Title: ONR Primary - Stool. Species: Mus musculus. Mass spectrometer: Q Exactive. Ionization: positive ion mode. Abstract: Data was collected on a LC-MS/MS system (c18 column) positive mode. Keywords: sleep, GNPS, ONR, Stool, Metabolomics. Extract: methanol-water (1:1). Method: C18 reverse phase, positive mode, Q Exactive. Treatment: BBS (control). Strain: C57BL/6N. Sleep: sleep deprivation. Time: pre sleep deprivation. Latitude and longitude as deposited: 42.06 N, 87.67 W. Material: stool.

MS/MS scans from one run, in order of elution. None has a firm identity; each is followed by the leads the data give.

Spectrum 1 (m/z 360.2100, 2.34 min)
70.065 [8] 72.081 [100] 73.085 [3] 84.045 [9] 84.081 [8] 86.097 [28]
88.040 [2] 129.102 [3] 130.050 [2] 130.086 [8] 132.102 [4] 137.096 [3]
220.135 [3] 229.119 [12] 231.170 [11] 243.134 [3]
Low-mass fragments fit 130.086 C6H12NO2+, 86.097 C5H12N+, 84.081 C5H10N+, 84.045 C4H6NO+, 72.081 C4H10N+, 70.065 C4H8N+. Often a marker: 86.097 (leucine or isoleucine immonium); isomers are possible. No formula scored well. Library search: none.

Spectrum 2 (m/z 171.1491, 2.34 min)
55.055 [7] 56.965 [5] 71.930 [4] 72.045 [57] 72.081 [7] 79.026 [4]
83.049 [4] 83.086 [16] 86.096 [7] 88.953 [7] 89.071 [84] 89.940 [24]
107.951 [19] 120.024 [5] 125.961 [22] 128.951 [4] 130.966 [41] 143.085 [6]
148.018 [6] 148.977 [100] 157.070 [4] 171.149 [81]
Best ion formula, uncertain: C9H19N2O+.

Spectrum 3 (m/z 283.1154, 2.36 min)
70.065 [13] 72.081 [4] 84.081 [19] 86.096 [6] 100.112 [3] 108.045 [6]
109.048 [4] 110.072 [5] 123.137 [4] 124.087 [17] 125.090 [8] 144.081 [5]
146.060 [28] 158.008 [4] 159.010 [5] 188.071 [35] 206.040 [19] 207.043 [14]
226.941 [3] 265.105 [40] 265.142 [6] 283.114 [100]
Neutral losses: H2O to 265.105. Low-mass fragments fit 144.081 C10H10N+, 124.087 C6H10N3+, 108.045 C6H6NO+, 100.112 C6H14N+, 86.096 C5H12N+, 84.081 C5H10N+, 72.081 C4H10N+, 70.065 C4H8N+. Often a marker: 84.081 (lysine or pipecolate immonium), 70.065 (proline immonium); isomers are possible. No formula scored well. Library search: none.

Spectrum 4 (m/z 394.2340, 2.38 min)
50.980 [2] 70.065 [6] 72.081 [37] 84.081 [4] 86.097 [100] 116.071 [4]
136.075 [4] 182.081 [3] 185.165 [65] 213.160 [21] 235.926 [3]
[M+H]+ of C20H31N3O5; a weak lead is Leu-Val-Tyr, CC(C)CC(N)C(=O)NC(C(=O)NC(Cc1ccc(O)cc1)C(=O)O)C(C)C or something close to it. Likely class: Polypeptides.
Ranked candidates for C20H31N3O5 [M+H]+: Leu-Val-Tyr, CC(C)CC(N)C(=O)NC(C(=O)NC(Cc1ccc(O)cc1)C(=O)O)C(C)C, p=0.41 | Ile-Val-Tyr, CCC(C)C(N)C(=O)NC(C(=O)NC(Cc1ccc(O)cc1)C(=O)O)C(C)C, p=0.12 | none of these, p=0.47
Peak formulas, by exact mass: m/z 70.065 C4H8N+ | m/z 72.081 C4H10N+ | m/z 84.081 C5H10N+ | m/z 86.097 C5H12N+ | m/z 116.071 C5H10NO2+ | m/z 136.075 C8H10NO+ | m/z 185.165 C10H21N2O+ | m/z 213.160 C11H21N2O2+ (C9H11NO3 lost)

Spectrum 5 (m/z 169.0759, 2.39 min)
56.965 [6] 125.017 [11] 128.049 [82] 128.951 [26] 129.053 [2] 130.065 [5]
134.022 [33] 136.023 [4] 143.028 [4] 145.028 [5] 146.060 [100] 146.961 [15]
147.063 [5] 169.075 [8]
Likely calcium adduct ion: CaC5H13N4+.

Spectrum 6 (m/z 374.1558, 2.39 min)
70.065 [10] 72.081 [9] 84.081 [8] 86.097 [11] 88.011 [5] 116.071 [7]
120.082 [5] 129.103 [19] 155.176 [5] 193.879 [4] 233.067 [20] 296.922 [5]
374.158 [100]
Best ion formula, uncertain: C18H25NNaO6+. This scan alone may not settle the call.

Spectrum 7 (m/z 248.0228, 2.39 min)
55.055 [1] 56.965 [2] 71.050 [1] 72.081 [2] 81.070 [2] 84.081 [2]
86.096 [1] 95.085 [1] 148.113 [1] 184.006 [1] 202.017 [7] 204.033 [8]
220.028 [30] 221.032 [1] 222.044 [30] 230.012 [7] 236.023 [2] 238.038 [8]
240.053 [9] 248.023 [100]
Likely calcium adduct ion: CaC10H10NO4+.

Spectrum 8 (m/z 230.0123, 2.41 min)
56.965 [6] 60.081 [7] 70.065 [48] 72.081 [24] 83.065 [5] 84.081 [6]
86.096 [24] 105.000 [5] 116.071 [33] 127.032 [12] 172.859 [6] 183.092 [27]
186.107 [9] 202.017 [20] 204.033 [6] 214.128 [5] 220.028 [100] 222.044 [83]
Neutral losses: CO to 202.017. No formula scored well. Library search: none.

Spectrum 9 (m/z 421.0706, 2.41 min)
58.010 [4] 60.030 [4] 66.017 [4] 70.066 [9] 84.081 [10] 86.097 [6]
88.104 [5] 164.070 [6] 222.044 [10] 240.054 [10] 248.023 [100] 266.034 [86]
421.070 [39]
Low-mass fragments fit 86.097 C5H12N+, 84.081 C5H10N+, 70.066 C4H8N+. Tentative formulas, best first: C18H17N2O8S+ 0.22. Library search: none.

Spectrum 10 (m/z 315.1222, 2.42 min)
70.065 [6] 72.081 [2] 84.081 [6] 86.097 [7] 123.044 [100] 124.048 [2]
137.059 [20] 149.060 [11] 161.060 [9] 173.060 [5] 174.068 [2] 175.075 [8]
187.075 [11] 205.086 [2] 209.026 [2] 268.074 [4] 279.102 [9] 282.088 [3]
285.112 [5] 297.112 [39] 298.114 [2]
Ion C18H19O5+, likely [M+H]+ of C18H18O5; structure open.
Peak formulas, by exact mass: m/z 123.044 C7H7O2+ (C11H12O3 lost) | m/z 137.059 C8H9O2+ (C10H10O3 lost) | m/z 149.060 C9H9O2+ (C9H10O3 lost) | m/z 161.060 C10H9O2+ (C8H10O3 lost) | m/z 173.060 C11H9O2+ (C7H10O3 lost) | m/z 175.075 C11H11O2+ (C7H8O3 lost) | m/z 187.075 C12H11O2+ (C6H8O3 lost) | m/z 279.102 C18H15O3+ (2 H2O lost) | m/z 285.112 C17H17O4+ (CH2O lost) | m/z 297.112 C18H17O4+ (H2O lost)

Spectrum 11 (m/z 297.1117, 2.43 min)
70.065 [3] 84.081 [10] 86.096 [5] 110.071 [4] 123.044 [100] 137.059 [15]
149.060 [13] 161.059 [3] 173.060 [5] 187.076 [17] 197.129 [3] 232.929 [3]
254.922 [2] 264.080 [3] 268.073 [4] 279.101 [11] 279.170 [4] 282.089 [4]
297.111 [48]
Neutral losses: H2O to 279.101. Low-mass fragments fit 123.044 C7H7O2+, 84.081 C5H10N+. No formula scored well. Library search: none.

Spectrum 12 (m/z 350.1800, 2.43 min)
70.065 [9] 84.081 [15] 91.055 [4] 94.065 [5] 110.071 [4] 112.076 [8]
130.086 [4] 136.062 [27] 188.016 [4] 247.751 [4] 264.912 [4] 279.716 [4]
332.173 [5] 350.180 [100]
Low-mass fragments fit 136.062 C5H6N5+, 130.086 C6H12NO2+, 112.076 C6H10NO+, 110.071 C5H8N3+, 94.065 C6H8N+, 91.055 C7H7+, 84.081 C5H10N+, 70.065 C4H8N+. Often a marker: 136.062 (protonated adenine), 91.055 (benzyl or tropylium), 84.081 (lysine or pipecolate immonium); isomers are possible. No formula scored well. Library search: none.

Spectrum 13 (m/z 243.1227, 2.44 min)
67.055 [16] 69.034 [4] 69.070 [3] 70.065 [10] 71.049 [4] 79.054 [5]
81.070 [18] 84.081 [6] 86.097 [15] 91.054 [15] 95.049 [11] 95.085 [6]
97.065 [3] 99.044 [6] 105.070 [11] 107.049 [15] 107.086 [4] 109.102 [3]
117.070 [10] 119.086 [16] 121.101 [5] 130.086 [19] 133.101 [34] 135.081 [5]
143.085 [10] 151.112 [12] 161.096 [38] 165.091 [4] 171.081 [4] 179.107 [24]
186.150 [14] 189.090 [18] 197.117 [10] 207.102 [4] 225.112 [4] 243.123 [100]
Neutral losses: CH2O2 to 197.117, 3 H2O to 189.090, CH2O2 + H2O to 179.107, C6H10O5 to 81.070. Low-mass fragments fit 151.112 C10H15O+, 135.081 C9H11O+, 133.101 C10H13+, 121.101 C9H13+, 119.086 C9H11+, 109.102 C8H13+, 107.086 C8H11+, 107.049 C7H7O+, 105.070 C8H9+, 99.044 C5H7O2+, 95.085 C7H11+, 95.049 C6H7O+, 91.054 C7H7+, 86.097 C5H12N+, 84.081 C5H10N+, 81.070 C6H9+, 79.054 C6H7+, 71.049 C4H7O+, 70.065 C4H8N+, 69.070 C5H9+, 69.034 C4H5O+, 67.055 C5H7+. Often a marker: 91.054 (benzyl or tropylium), 86.097 (leucine or isoleucine immonium), 70.065 (proline immonium); isomers are possible. No formula scored well. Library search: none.

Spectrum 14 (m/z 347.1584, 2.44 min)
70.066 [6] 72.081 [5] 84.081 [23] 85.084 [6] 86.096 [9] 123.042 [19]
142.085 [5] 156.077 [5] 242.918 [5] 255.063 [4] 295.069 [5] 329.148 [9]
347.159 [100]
Neutral losses: H2O to 329.148. Low-mass fragments fit 86.096 C5H12N+, 84.081 C5H10N+, 72.081 C4H10N+, 70.066 C4H8N+. Often a marker: 86.096 (leucine or isoleucine immonium), 84.081 (lysine or pipecolate immonium), 70.066 (proline immonium); isomers are possible. No formula scored well. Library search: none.

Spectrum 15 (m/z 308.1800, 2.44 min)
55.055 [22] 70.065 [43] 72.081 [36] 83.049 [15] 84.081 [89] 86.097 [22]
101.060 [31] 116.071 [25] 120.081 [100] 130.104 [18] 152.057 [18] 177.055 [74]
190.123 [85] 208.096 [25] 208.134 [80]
Low-mass fragments fit 120.081 C8H10N+, 116.071 C5H10NO2+, 101.060 C5H9O2+, 86.097 C5H12N+, 84.081 C5H10N+, 83.049 C5H7O+, 72.081 C4H10N+, 70.065 C4H8N+, 55.055 C4H7+. Often a marker: 120.081 (phenylalanine immonium), 86.097 (leucine or isoleucine immonium), 84.081 (lysine or pipecolate immonium); isomers are possible. No formula scored well. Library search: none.

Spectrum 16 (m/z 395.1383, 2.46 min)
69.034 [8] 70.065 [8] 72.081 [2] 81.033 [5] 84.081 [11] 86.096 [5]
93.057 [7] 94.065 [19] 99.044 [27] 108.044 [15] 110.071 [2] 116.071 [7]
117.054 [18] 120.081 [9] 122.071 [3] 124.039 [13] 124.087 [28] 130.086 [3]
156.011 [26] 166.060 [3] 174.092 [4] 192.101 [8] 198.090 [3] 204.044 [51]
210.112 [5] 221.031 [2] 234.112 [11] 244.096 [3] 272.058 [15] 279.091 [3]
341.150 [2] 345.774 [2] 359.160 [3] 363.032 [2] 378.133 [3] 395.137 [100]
Ion C17H23N4O5S+, likely [M+H]+ of C17H22N4O5S; structure open. Likely class: Benzene and substituted derivatives. This scan alone may not settle the call.
Peak formulas, by exact mass: m/z 69.034 C4H5O+ | m/z 70.065 C4H8N+ | m/z 72.081 C4H10N+ | m/z 81.033 C5H5O+ | m/z 84.081 C5H10N+ | m/z 86.096 C5H12N+ | m/z 93.057 C6H7N+• | m/z 94.065 C6H8N+ | m/z 99.044 C5H7O2+ | m/z 108.044 C6H6NO+ | m/z 110.071 C5H8N3+ | m/z 116.071 C5H10NO2+ | m/z 117.054 C5H9O3+ | m/z 120.081 C8H10N+ | m/z 122.071 C6H8N3+ | m/z 124.039 C6H6NO2+ | m/z 124.087 C6H10N3+ | m/z 130.086 C6H12NO2+ | m/z 156.011 C6H6NO2S+ | m/z 166.060 C7H8N3O2+ | m/z 174.092 C11H12NO+ | m/z 192.101 C11H14NO2+ | m/z 198.090 C5H16N3O3S+ (C12H7NO2 lost) | m/z 210.112 C11H16NO3+ (C6H7N3O2S lost) | m/z 234.112 C13H16NO3+ (C4H7N3O2S lost) | m/z 272.058 C11H14NO5S+ (C6H9N3 lost) | m/z 279.091 C12H15N4O2S+ (C5H8O3 lost) | m/z 395.137 C17H23N4O5S+ (precursor)
